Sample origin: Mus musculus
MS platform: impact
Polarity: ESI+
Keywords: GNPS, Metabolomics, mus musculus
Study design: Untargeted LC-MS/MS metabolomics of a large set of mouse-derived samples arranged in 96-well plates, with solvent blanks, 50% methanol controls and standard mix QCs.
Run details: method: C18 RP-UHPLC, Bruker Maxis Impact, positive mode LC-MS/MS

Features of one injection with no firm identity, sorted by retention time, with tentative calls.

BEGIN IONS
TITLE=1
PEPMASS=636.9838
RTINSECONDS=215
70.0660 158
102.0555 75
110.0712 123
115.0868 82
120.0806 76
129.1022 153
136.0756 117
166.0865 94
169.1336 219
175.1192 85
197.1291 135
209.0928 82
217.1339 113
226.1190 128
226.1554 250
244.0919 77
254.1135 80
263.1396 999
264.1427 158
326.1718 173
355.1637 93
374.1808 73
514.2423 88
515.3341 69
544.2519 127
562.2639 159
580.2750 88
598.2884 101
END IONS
Small ions: 115.0868 C5H11N2O+, 102.0555 C4H8NO2+, 70.0660 C4H8N+.

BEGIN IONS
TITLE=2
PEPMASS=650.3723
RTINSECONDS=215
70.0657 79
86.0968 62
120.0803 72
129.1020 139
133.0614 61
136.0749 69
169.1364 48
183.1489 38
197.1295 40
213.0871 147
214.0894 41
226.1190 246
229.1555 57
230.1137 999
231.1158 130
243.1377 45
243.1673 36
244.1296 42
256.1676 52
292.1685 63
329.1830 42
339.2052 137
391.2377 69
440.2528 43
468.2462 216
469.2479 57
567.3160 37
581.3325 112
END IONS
Small ions: 86.0968 C5H12N+, 70.0657 C4H8N+.

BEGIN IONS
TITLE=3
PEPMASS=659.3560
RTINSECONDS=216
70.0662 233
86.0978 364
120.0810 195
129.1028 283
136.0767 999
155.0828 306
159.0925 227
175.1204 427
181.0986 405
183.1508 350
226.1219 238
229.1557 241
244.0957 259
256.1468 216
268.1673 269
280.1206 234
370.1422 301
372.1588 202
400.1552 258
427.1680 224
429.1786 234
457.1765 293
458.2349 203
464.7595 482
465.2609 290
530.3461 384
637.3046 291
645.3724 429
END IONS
Small ions: 120.0810 C8H10N+, 86.0978 C5H12N+, 70.0662 C4H8N+.

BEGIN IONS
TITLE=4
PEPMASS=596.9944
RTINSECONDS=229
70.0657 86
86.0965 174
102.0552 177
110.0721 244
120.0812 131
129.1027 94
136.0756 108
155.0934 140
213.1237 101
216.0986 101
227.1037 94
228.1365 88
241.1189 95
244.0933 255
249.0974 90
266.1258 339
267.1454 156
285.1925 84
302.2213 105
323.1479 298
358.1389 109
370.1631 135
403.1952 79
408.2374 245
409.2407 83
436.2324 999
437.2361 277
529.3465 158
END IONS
Small ions: 120.0812 C8H10N+, 102.0552 C4H8NO2+, 86.0965 C5H12N+, 70.0657 C4H8N+.

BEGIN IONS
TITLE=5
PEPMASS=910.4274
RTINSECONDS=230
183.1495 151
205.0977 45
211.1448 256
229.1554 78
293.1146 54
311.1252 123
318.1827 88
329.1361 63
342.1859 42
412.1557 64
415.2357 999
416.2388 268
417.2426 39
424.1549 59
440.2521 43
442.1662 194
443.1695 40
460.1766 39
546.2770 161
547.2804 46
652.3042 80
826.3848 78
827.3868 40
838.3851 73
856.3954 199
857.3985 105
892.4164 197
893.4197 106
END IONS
Precursor loses H2O to 892.4164, 3 H2O to 856.3954.

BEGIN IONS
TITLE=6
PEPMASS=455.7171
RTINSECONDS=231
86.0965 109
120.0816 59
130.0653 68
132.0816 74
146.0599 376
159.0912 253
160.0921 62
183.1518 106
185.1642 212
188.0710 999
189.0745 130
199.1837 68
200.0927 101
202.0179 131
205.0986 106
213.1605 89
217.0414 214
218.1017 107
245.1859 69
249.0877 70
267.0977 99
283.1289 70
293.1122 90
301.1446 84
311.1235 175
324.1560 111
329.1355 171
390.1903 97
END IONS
Small ions: 132.0816 C9H10N+, 130.0653 C9H8N+, 120.0816 C8H10N+, 86.0965 C5H12N+.

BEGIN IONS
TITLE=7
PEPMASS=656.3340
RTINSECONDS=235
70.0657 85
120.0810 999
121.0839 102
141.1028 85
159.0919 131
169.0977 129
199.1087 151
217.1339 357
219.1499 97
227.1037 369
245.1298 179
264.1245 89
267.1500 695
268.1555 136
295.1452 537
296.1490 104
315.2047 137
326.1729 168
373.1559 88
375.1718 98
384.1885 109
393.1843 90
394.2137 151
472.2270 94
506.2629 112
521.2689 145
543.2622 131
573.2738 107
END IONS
Small ions: 120.0810 C8H10N+, 70.0657 C4H8N+.

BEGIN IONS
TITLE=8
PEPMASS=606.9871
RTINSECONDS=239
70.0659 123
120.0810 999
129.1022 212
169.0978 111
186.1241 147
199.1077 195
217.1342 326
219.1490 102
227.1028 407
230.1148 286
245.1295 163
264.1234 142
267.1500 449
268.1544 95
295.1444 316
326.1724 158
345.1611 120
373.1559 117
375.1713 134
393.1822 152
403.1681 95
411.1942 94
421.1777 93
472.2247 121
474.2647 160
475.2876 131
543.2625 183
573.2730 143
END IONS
Small ions: 120.0810 C8H10N+, 70.0659 C4H8N+.

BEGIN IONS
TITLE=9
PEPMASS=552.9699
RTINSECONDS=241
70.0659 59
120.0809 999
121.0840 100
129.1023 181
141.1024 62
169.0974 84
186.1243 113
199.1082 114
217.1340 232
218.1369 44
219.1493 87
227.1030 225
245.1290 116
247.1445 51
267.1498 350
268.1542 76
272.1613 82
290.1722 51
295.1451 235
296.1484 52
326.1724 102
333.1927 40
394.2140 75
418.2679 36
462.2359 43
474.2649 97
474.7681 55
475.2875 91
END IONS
Small ions: 120.0809 C8H10N+, 70.0659 C4H8N+.

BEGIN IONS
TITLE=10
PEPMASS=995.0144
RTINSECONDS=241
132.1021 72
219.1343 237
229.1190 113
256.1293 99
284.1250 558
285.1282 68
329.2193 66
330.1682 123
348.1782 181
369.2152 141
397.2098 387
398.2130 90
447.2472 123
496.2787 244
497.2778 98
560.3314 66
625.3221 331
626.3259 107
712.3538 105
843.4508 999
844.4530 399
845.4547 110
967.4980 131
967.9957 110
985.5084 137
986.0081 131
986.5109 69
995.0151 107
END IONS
Precursor loses HCN to 967.9957.

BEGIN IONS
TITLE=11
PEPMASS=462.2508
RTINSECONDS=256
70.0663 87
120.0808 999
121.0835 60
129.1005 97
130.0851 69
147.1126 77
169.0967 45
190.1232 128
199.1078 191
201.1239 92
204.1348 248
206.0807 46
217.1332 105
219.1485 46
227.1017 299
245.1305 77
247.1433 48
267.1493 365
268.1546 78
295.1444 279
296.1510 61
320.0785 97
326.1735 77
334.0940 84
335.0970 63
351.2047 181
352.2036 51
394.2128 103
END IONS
Small ions: 70.0663 C4H8N+.

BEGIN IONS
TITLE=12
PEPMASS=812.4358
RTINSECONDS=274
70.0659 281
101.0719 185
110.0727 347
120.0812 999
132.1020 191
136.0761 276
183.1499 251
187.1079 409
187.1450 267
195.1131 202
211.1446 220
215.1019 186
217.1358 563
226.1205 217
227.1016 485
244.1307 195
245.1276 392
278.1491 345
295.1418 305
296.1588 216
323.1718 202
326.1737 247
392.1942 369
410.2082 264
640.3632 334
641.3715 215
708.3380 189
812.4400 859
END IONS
Small ions: 120.0812 C8H10N+, 101.0719 C4H9N2O+, 70.0659 C4H8N+.

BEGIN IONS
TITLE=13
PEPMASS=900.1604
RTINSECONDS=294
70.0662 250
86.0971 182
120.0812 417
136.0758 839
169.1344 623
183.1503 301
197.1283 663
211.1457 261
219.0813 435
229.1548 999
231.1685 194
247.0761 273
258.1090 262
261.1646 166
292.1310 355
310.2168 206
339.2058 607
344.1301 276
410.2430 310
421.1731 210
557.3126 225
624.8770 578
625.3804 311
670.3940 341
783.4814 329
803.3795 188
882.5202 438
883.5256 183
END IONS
Small ions: 120.0812 C8H10N+, 86.0971 C5H12N+, 70.0662 C4H8N+.

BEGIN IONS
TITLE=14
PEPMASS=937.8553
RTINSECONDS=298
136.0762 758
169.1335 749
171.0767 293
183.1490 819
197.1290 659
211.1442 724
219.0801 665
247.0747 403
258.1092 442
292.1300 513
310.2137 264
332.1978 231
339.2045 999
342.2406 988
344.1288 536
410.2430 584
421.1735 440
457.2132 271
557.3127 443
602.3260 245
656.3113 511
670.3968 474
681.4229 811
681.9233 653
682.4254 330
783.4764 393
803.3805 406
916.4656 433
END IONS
Unknown.

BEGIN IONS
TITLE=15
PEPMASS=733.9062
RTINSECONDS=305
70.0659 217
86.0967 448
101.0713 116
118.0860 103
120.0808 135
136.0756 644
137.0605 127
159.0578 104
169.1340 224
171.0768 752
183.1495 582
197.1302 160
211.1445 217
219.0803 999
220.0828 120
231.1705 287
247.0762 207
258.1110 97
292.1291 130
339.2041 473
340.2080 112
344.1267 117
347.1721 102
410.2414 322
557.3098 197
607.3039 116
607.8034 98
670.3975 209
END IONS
Small ions: 118.0860 C5H12NO2+, 101.0713 C4H9N2O+, 86.0967 C5H12N+, 70.0659 C4H8N+.
